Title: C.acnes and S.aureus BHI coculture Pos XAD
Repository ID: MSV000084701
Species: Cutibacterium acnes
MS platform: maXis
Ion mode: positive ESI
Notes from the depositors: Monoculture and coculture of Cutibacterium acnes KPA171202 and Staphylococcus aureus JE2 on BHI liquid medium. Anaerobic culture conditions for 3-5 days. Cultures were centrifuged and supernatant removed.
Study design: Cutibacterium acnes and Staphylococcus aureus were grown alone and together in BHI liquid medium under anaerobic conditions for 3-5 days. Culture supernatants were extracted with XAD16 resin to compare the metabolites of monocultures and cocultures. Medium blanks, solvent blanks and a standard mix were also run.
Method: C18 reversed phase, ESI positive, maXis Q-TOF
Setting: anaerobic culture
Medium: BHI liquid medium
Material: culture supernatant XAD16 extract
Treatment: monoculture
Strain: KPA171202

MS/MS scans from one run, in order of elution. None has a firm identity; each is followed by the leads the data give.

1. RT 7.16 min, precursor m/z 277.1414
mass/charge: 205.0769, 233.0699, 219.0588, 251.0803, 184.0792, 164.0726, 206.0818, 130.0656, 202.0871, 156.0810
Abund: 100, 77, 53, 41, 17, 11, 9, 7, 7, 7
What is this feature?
Best ion formula, uncertain: C14H22NaO4+. This ion alone may not settle the call. Much of the strong signal is not assigned to this ion.

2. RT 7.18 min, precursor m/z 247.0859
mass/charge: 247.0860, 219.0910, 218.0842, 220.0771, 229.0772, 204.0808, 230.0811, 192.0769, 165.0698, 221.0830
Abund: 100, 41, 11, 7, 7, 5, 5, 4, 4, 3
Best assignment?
The ion is C16H11N2O+. A better scan would help confirm this.

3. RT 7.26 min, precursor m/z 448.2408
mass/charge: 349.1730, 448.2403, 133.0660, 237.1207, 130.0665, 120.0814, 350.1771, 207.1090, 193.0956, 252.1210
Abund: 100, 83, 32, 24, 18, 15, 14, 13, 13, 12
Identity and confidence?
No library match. Formula: undetermined. By mass alone: 130.0665 C9H8N+, 120.0814 C8H10N+. Commonly read as 130.0665 (indole methylene), 120.0814 (phenylalanine immonium), though other structures fit.

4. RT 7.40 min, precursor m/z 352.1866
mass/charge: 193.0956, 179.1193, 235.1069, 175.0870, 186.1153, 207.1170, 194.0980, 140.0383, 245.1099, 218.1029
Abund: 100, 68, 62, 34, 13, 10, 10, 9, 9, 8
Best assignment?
Best ion formula, uncertain: C17H26N3O5+. Estimated probability 0.79.
Peak assignments: 218.1029: C9H16NO5+ (loss of C8H10N2) | 207.1170: C16H15+ (loss of CH11N3O5) | 186.1153: C12H14N2+• | 179.1193: C10H15N2O+ (loss of C7H11NO4) | 175.0870: C10H11N2O+ (loss of C7H15NO4)

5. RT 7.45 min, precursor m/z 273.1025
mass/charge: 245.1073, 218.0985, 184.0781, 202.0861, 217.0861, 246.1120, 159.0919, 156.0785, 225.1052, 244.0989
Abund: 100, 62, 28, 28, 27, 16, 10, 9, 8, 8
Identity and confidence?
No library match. Ranked ion formulas (unconfirmed): C18H13N2O+ (46% of fragment height).

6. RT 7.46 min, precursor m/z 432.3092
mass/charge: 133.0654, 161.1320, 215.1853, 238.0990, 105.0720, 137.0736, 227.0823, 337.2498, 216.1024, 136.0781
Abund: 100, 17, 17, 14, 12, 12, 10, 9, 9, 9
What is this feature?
Best ion formula, uncertain: C26H42NO4+. Estimated probability 0.88.
Peak assignments: 216.1024: C13H14NO2+ | 133.0654: C9H9O+

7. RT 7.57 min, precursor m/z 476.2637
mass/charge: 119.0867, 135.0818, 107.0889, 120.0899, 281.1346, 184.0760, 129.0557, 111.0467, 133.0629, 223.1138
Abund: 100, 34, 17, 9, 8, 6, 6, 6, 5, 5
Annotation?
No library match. Formula: undetermined. By mass alone: 135.0818 C9H11O+, 119.0867 C9H11+.

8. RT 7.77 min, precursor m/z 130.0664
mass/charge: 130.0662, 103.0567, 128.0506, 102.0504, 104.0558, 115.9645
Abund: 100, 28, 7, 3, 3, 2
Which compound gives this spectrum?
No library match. Formula: undetermined. Neutral losses: HCN to 103.0567. By mass alone: 128.0506 C9H6N+.

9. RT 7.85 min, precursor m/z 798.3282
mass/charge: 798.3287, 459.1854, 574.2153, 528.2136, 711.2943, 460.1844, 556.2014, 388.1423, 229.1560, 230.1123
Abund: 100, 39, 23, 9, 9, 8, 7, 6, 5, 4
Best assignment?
C35H49N7NaO13+; most likely C35H49N7O13 as [M+Na]+. No structure assigned. Class: Polypeptides. This ion alone may not settle the call. Estimated probability 0.87.

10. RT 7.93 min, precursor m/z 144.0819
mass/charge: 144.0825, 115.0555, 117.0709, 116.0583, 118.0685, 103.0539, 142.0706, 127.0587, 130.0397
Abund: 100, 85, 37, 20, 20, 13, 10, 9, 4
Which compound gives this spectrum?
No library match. Formula: undetermined. Neutral losses: HCN to 117.0709. By mass alone: 117.0709 C9H9+, 115.0555 C9H7+.

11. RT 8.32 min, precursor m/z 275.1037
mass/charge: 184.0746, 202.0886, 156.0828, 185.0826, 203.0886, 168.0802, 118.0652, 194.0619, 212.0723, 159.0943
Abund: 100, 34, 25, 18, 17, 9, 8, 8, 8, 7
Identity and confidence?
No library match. Ranked ion formulas (unconfirmed): C14H15N2O4+ (68% of fragment height). By mass alone: 156.0828 C11H10N+, 118.0652 C8H8N+.

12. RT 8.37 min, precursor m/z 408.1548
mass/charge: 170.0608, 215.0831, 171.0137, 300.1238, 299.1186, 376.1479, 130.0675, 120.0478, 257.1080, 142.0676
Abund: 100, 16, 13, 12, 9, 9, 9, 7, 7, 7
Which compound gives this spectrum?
C22H22N3O5+; most likely C22H21N3O5 as [M+H]+. No structure assigned. A better scan would help confirm this. Estimated probability 0.75.
Peak assignments: 300.1238: C17H18NO4+ (loss of C5H4N2O) | 299.1186: C20H15N2O+ (loss of C2H7NO4) | 257.1080: C18H13N2+ (loss of C4H9NO5) | 215.0831: C12H11N2O2+ (loss of C10H11NO3) | 170.0608: C11H8NO+

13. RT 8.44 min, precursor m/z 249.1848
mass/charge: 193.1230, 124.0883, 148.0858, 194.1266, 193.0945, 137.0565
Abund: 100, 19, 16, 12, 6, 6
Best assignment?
Best ion formula, uncertain: C16H25O2+. Estimated probability 0.52.
Structure candidates for C16H24O2 [M+H]+, most likely first: 3',5'-Bis(tert-butyl)-4'-hydroxyacetophenone, CC(=O)c1cc(C(C)(C)C)c(O)c(C(C)(C)C)c1 (32%) | other (68%)
Peak assignments: 193.1230: C12H17O2+ (loss of C4H8)

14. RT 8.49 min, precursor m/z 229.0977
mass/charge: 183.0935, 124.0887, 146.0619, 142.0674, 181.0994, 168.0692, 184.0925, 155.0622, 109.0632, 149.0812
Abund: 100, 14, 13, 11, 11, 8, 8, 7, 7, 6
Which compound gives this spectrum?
Best ion formula, uncertain: C13H13N2O2+. A better scan would help confirm this. Estimated probability 0.56.
Structure candidates for C13H12N2O2 [M+H]+, most likely first: CC1=NC(C(=O)O)Cc2c1[nH]c1ccccc21 (38%) | other (62%)
Peak assignments: 183.0935: C12H11N2+ (loss of CH2O2) | 155.0622: C10H7N2+ (loss of C3H6O2) | 146.0619: C9H8NO+ (loss of C4H5NO)

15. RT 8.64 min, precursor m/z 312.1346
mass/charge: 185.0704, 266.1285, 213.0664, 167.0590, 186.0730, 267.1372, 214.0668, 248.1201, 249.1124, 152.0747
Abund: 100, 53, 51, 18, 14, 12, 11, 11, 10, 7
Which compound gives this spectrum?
The ion is C17H18N3O3+. Estimated probability 1.00.
Peak assignments: 267.1372: C16H17N3O+• | 266.1285: C16H16N3O+ (loss of CH2O2) | 248.1201: C16H14N3+ (loss of CH2O2 + H2O) | 213.0664: C12H9N2O2+ (loss of C5H9NO) | 167.0590: C8H9NO3+•

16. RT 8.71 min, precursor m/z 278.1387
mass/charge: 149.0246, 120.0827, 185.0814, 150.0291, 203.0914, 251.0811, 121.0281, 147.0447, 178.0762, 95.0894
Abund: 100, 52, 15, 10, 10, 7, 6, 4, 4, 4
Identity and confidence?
Best ion formula, uncertain: C15H20NO4+. Class: Carboxylic acids and derivatives. A better scan would help confirm this. Estimated probability 0.85.
Peak assignments: 185.0814: C9H13O4+ (loss of C6H7N) | 149.0246: C8H5O3+ (loss of C7H15NO) | 147.0447: C9H7O2+ (loss of C6H13NO2) | 121.0281: C7H5O2+ (loss of C8H15NO2)

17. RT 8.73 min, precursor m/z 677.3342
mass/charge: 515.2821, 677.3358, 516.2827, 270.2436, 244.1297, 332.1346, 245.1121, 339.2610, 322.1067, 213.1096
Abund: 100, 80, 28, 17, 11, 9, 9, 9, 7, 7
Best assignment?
C30H54NaO15+; most likely C30H54O15 as [M+Na]+. No structure assigned. A better scan would help confirm this. Estimated probability 0.81.
Peak assignments: 677.3358: C30H54NaO15+ (precursor) | 515.2821: C24H44NaO10+ (loss of C6H10O5) | 213.1096: C9H18NaO4+

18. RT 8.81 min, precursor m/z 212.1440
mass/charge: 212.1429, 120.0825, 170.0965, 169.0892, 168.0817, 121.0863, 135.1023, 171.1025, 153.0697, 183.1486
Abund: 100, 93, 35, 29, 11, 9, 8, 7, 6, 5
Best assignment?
Tentatively N-phenyl-4-propan-2-ylaniline, CC(C)c1ccc(Nc2ccccc2)cc1 (C15H17N, [M+H]+). Class: Benzene and substituted derivatives. A better scan would help confirm this. Estimated probability 0.50.
Structure candidates for C15H17N [M+H]+, most likely first: N-phenyl-4-propan-2-ylaniline, CC(C)c1ccc(Nc2ccccc2)cc1 (50%) | other (50%)
Peak assignments: 212.1429: C15H18N+ (precursor) | 170.0965: C12H12N+ (loss of C3H6) | 169.0892: C12H11N+• | 168.0817: C12H10N+ (loss of C3H8) | 153.0697: C12H9+ (loss of C3H9N) | 120.0825: C8H10N+ (loss of C7H8)

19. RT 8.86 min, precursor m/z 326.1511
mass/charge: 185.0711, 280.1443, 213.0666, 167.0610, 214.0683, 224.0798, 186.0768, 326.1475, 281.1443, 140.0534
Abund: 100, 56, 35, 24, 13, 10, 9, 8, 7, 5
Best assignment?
Tentatively CC(C)CC(NC(=O)c1cc2c(cn1)[nH]c1ccccc12)C(=O)O or a related isomer (C18H19N3O3, [M+H]+). Class: Carboxylic acids and derivatives. Estimated probability 0.50.
Structure candidates for C18H19N3O3 [M+H]+, most likely first: CC(C)CC(NC(=O)c1cc2c(cn1)[nH]c1ccccc12)C(=O)O (50%) | CCC(C)C(NC(=O)c1cc2c(cn1)[nH]c1ccccc12)C(=O)O (7%) | other (43%)
Peak assignments: 280.1443: C17H18N3O+ (loss of CH2O2) | 213.0666: C12H9N2O2+ (loss of C6H11NO) | 185.0711: C11H9N2O+ (loss of C7H11NO2) | 167.0610: C11H7N2+ (loss of C7H13NO3)

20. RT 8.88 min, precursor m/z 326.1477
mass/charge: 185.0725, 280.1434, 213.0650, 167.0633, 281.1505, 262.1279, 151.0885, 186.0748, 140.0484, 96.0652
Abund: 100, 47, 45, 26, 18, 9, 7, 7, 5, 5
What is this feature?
Best ion formula, uncertain: C18H20N3O3+. A better scan would help confirm this.

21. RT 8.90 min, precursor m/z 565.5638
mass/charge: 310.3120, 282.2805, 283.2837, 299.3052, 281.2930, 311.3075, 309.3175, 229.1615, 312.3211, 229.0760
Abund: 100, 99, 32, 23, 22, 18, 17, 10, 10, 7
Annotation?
Tentatively N-[2-(hexadecanoylamino)ethyl]octadecanamide, CCCCCCCCCCCCCCCCCC(=O)NCCNC(=O)CCCCCCCCCCCCCCC or a related isomer (C36H72N2O2, [M+H]+). A better scan would help confirm this. Estimated probability 0.69.
Structure candidates for C36H72N2O2 [M+H]+, most likely first: N-[2-(hexadecanoylamino)ethyl]octadecanamide, CCCCCCCCCCCCCCCCCC(=O)NCCNC(=O)CCCCCCCCCCCCCCC (69%) | other (31%)
Peak assignments: 311.3075: C19H39N2O+ | 310.3120: C20H40NO+ | 309.3175: C21H41O+ | 282.2805: C18H36NO+

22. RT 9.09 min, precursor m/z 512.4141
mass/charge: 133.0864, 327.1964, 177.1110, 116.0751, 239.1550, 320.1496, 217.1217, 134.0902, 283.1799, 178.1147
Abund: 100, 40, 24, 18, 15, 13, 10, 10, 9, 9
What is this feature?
C26H58NO8+; most likely C26H54O8 as [M+NH4]+. No structure assigned.

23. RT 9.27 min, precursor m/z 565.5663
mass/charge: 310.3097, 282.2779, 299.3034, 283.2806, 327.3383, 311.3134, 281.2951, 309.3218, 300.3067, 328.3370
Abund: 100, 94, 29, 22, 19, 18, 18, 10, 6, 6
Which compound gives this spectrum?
The ion is C36H73N2O2+. A better scan would help confirm this.

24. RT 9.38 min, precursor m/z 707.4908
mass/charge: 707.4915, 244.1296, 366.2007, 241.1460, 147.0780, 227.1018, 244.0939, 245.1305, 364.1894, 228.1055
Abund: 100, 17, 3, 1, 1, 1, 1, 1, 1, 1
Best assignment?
Best ion formula, uncertain: C35H72NaO12+. This ion alone may not settle the call. Estimated probability 0.68.
Peak assignments: 707.4915: C35H72NaO12+ (precursor) | 241.1460: C13H21O4+

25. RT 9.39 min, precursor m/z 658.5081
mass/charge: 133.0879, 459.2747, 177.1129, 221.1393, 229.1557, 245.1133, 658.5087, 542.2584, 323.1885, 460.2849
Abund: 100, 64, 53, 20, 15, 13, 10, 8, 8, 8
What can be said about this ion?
Best ion formula, uncertain: C33H72NO11+. A better scan would help confirm this.

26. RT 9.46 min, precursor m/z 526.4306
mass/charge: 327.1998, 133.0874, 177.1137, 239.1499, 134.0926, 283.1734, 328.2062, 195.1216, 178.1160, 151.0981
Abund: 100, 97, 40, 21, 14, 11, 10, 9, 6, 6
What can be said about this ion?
Best ion formula, uncertain: C27H60NO8+. This spectrum alone may not be enough to confirm it. Estimated probability 0.75.
Structure candidates for C27H56O8 [M+NH4]+, most likely first: CCCCCCCCCCCCCOCCOCCOCCOCCOCCOCCOCCO (8%) | CCCCCCCCCCCC(C)OCCOCCOCCOCCOCCOCCOCCO (in silico) (7%) | CC(C)CCCCCCCCCCOCCOCCOCCOCCOCCOCCOCCO (3%) | CCCCC(CCCC)(CCCC)OCCOCCOCCOCCOCCOCCOCCO (3%) | other (79%)
Peak assignments: 239.1499: C10H23O6+ | 151.0981: C6H15O4+

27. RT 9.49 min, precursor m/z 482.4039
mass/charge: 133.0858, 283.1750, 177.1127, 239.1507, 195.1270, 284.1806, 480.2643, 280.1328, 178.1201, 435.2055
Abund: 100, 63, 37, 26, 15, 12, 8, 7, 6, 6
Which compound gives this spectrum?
C25H56NO7+; most likely C25H52O7 as [M+NH4]+. No structure assigned. Estimated probability 0.87.
Structure candidates for C25H52O7 [M+NH4]+, most likely first: CCCCCCCCCCCCCOCCOCCOCCOCCOCCOCCO (24%) | CCCCCCCCCCCC(C)OCCOCCOCCOCCOCCOCCO (in silico) (8%) | other (68%)
Peak assignments: 283.1750: C12H27O7+ (loss of C13H29N) | 239.1507: C10H23O6+ | 195.1270: C11H17NO2+•

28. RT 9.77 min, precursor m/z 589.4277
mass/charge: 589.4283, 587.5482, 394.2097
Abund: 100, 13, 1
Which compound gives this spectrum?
Best ion formula, uncertain: C30H62NaO9+. This ion alone may not settle the call.

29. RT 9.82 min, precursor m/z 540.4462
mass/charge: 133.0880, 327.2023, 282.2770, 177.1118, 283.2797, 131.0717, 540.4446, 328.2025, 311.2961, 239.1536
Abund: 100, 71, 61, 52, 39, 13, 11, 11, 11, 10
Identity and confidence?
Best ion formula, uncertain: C28H62NO8+. A better scan would help confirm this.

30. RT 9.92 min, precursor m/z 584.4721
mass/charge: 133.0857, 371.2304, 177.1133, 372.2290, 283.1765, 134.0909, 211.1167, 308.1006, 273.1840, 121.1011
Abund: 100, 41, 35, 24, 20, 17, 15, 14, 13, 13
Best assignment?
Tentatively CCCCCCCCCCCCCCOCCOCCOCCOCCOCCOCCOCCOCCO or a related isomer (C30H62O9, [M+NH4]+). Class: Organooxygen compounds. Estimated probability 0.66.
Structure candidates for C30H62O9 [M+NH4]+, most likely first: CCCCCCCCCCCCCCOCCOCCOCCOCCOCCOCCOCCOCCO (66%) | other (34%)
Peak assignments: 371.2304: C16H35O9+ | 283.1765: C12H27O7+ | 177.1133: C8H17O4+ | 133.0857: C6H13O3+ | 121.1011: C9H13+

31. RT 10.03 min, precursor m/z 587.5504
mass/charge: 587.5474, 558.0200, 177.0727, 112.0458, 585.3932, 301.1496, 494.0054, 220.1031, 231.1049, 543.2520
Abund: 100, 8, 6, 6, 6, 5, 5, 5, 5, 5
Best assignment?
The ion is C36H72N2NaO2+. This ion alone may not settle the call.

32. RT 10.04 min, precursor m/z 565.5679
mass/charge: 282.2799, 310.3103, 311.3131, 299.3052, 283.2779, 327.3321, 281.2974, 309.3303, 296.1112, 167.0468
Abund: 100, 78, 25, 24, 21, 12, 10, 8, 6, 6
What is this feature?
Tentatively N-[2-(hexadecanoylamino)ethyl]octadecanamide, CCCCCCCCCCCCCCCCCC(=O)NCCNC(=O)CCCCCCCCCCCCCCC or a related isomer (C36H72N2O2, [M+H]+). A better scan would help confirm this. Estimated probability 0.68.
Structure candidates for C36H72N2O2 [M+H]+, most likely first: N-[2-(hexadecanoylamino)ethyl]octadecanamide, CCCCCCCCCCCCCCCCCC(=O)NCCNC(=O)CCCCCCCCCCCCCCC (68%) | other (32%)
Peak assignments: 310.3103: C20H40NO+ | 309.3303: C20H41N2+ | 283.2779: C17H35N2O+ | 282.2799: C18H36NO+ | 281.2974: C18H37N2+

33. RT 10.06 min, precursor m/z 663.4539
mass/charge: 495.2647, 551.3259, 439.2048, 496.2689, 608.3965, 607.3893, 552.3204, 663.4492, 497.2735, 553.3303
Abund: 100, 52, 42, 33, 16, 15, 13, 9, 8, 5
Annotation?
Best ion formula, uncertain: C42H64O4P+. This ion alone may not settle the call.

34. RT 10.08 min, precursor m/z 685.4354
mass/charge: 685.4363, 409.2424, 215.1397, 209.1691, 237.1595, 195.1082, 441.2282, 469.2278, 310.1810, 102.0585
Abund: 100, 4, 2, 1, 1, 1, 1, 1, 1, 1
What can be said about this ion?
Best ion formula, uncertain: C42H63NaO4P+. This ion alone may not settle the call.
